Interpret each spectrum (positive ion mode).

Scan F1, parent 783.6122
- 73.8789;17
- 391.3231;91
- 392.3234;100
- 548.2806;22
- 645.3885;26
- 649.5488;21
The ion is C45H85NO7P+. The selected precursor is its M+1 isotope peak.

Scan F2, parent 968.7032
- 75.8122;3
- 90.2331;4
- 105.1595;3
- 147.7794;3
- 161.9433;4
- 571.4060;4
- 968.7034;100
The ion is C52H99NNaO13+. This ion alone may not settle the call.

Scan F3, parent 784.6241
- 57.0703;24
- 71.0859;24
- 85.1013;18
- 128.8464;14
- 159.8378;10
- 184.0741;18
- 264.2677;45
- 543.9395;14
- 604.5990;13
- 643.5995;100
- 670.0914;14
Low-mass fragments fit 85.1013 C6H13+, 71.0859 C5H11+, 57.0703 C4H9+.

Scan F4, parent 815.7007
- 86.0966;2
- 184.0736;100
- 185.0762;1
C47H96N2O6P+; most likely C47H95N2O6P as [M+H]+. No structure assigned. Class: Sphingolipids. Estimated probability 0.89.
Fragment ions: 184.0736 = C5H15NO4P+

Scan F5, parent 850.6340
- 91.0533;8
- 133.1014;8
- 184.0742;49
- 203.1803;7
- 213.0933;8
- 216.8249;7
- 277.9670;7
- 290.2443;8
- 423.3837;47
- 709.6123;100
The ion is C49H89NO8P+.

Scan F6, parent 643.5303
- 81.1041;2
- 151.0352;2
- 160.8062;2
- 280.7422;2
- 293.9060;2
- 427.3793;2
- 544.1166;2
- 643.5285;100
The ion is C39H72NaO5+. This ion alone may not settle the call.

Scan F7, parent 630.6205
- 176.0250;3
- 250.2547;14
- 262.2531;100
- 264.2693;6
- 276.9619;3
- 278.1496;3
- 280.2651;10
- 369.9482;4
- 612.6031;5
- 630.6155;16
Tentatively the lipid Cer 42:2;O2 (C42H81NO3, [M+H-H2O]+). Estimated probability 0.64.
Fragment ions: 262.2531 = C18H32N+; 264.2693 = C18H34N+; 280.2651 = C18H34NO+; 630.6155 = C42H80NO2+ (precursor)

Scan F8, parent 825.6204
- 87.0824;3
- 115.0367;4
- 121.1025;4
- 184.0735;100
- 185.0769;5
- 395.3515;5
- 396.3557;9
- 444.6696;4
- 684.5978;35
Ion formula probably C47H87NO8P+. The selected precursor is its M+1 isotope peak. Estimated probability 0.82.

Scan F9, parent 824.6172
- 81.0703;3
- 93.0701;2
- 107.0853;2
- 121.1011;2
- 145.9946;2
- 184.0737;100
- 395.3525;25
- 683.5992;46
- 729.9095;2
Ion formula probably C47H87NO8P+. Class: Glycerophospholipids. Estimated probability 0.84.
Fragment ions: 184.0737 = C5H15NO4P+; 395.3525 = C25H47O3+; 683.5992 = C45H79O4+ (loss of C2H8NO4P)

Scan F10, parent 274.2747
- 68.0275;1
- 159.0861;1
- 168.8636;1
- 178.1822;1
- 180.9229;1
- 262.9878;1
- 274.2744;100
Ion formula probably C16H36NO2+.

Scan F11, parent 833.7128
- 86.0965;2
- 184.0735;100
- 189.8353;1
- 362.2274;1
Ion formula probably C47H98N2O7P+. Estimated probability 0.82.
Fragment ions: 184.0735 = C5H15NO4P+

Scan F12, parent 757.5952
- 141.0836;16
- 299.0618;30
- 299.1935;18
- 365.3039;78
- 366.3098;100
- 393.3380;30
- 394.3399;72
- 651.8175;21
The ion is C43H83NO7P+. The selected precursor is its M+1 isotope peak.

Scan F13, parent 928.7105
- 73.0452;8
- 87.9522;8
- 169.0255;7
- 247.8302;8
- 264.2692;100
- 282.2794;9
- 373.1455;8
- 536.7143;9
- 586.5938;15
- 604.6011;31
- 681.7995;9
Tentatively the lipid Hex2Cer 40:1;O2 (C52H99NO13, [M+H-H2O]+). Estimated probability 0.65.
Fragment ions: 264.2692 = C18H34N+; 282.2794 = C18H36NO+; 373.1455 = C24H21O4+; 586.5938 = C40H76NO+; 604.6011 = C40H78NO2+

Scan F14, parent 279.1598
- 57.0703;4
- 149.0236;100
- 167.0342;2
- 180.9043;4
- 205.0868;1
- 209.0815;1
Tentatively Dibutyl phthalate, CCCCOC(=O)c1ccccc1C(=O)OCCCC or a related isomer (C16H22O4, [M+H]+). Class: Benzene and substituted derivatives. Estimated probability 0.67.
Fragment ions: 57.0703 = C4H9+; 149.0236 = C8H5O3+ (loss of C8H18O)
Possible structures for C16H22O4 [M+H]+ (probability): Dibutyl phthalate, CCCCOC(=O)c1ccccc1C(=O)OCCCC: 67%; Diisobutyl phthalate, CC(C)COC(=O)c1ccccc1C(=O)OCC(C)C: 9%; something else: 24%

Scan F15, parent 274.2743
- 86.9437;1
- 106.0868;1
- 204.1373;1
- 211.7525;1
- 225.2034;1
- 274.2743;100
The ion is C16H36NO2+.

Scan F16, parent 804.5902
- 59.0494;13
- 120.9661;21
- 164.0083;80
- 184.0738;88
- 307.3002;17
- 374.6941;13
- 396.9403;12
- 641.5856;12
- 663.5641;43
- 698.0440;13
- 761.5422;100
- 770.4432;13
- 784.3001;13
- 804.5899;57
The ion is C45H84NNaO7P+. Class: Glycerophospholipids. This ion alone may not settle the call. Estimated probability 0.97.
Fragment ions: 59.0494 = C3H7O+; 164.0083 = C2H8NNaO4P+; 307.3002 = C21H39O+; 804.5899 = C45H84NNaO7P+ (precursor)

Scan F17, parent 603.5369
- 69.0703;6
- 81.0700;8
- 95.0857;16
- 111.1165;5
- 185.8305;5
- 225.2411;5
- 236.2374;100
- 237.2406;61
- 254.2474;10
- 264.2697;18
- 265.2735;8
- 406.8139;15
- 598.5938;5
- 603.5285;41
The ion is C39H71O4+. A better scan would help confirm this. Much of the strong signal is not assigned to this ion.

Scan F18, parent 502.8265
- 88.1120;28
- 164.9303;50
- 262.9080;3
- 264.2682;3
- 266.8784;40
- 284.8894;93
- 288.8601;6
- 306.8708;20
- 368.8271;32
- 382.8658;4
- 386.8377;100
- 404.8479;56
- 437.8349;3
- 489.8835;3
Reads as inorganic or metal-containing ion. Estimated probability 0.80.

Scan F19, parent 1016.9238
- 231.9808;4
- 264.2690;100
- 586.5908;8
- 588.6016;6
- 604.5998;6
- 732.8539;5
Ion formula probably C64H122NO7+. Estimated probability 0.56.
Fragment ions: 264.2690 = C18H34N+; 586.5908 = C40H76NO+

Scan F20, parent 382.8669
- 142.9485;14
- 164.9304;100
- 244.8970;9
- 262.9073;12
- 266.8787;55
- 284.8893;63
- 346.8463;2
Reads as inorganic or metal-containing ion. Estimated probability 0.80.

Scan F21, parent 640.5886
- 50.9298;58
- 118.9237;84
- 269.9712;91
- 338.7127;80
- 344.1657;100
The ion is C39H78NO5+. Much of the strong signal is not assigned to this ion.

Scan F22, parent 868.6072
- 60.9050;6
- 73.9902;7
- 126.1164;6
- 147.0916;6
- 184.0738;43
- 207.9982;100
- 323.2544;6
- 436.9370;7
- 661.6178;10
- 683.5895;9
Likely the lipid PS 40:1 (C46H88NO10P, [M+Na]+). Estimated probability 0.81.
Fragment ions: 207.9982 = C3H8NNaO6P+

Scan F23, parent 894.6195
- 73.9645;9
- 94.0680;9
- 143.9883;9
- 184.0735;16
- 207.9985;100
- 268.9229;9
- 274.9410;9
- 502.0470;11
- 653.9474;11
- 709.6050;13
Tentatively the lipid PS 42:2 (C48H90NO10P, [M+Na]+). Estimated probability 0.59.
Fragment ions: 207.9985 = C3H8NNaO6P+

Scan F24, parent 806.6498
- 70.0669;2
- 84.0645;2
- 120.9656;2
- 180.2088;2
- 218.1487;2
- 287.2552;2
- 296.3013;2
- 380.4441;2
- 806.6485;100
The ion is C46H89NNaO8+. This ion alone may not settle the call.

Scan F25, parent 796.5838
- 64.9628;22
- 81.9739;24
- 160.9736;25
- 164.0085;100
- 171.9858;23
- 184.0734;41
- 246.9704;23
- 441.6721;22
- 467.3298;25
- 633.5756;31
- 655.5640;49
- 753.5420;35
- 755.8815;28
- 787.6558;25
Ion formula probably C43H84NNaO8P+. Estimated probability 0.76.
Fragment ions: 164.0085 = C2H8NNaO4P+; 467.3298 = C27H48O4P+; 655.5640 = C41H76NaO4+ (loss of C2H8NO4P); 753.5420 = C41H79NaO8P+ (loss of C2H5N)

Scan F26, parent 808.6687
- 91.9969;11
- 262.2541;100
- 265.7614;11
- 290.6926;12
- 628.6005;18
C48H90NO8+; most likely C48H89NO8 as [M+H]+. No structure assigned. Class: Sphingolipids. Estimated probability 0.86.
Fragment ions: 262.2541 = C18H32N+

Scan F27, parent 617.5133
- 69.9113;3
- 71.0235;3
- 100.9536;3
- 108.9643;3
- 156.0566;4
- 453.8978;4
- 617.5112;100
Reads as inorganic or metal-containing ion. Estimated probability 0.65.

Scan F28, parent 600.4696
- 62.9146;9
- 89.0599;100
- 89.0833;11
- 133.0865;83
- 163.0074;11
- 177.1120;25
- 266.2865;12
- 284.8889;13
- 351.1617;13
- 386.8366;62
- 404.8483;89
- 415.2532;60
[M+NH4]+ of C30H62O10; probably Polidocanol, CCCCCCCCCCCCOCCOCCOCCOCCOCCOCCOCCOCCOCCO or a near isomer. Class: Organooxygen compounds. Estimated probability 0.87.
Fragment ions: 89.0599 = C4H9O2+; 133.0865 = C6H13O3+; 177.1120 = C8H17O4+; 415.2532 = C18H39O10+ (loss of C12H27N)
Possible structures for C30H62O10 [M+NH4]+ (probability): Polidocanol, CCCCCCCCCCCCOCCOCCOCCOCCOCCOCCOCCOCCOCCO: 87%; something else: 13%

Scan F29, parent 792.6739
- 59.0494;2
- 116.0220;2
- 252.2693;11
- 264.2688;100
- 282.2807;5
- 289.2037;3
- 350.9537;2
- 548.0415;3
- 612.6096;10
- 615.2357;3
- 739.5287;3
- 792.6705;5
Likely the lipid HexCer 42:2;O2 (C48H91NO8, [M+H-H2O]+). Estimated probability 0.80.
Fragment ions: 252.2693 = C17H34N+; 264.2688 = C18H34N+; 282.2807 = C18H36NO+; 612.6096 = C42H78NO+ (loss of C6H12O6); 792.6705 = C48H90NO7+ (precursor)

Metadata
Source: Homo sapiens
Instrument: Thermo Q Exactive Orbitrap
Preparation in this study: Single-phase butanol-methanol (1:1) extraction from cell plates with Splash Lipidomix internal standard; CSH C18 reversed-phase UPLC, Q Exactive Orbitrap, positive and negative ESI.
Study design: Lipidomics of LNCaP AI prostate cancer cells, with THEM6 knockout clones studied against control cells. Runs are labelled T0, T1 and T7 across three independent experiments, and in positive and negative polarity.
Extract: butanol-methanol (1:1)
Method: positive polarity, reversed-phase C18
Strain: LNCaP AI
Material: LNCaP AI cells
Project: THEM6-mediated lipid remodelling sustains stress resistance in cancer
